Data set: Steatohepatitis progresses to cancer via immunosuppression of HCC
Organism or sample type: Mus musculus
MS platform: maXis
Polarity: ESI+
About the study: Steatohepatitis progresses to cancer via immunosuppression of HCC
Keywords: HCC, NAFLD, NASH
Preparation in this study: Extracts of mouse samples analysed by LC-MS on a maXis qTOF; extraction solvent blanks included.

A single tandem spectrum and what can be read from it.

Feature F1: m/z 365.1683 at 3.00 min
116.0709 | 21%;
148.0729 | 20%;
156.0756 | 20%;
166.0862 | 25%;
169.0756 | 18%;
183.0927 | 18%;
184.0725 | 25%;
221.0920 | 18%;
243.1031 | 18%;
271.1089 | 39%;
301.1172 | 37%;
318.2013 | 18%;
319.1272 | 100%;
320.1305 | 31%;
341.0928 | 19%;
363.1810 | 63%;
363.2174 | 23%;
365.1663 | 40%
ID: Low-mass fragments fit 166.0862 C9H12NO2+, 156.0756 C6H10N3O2+.
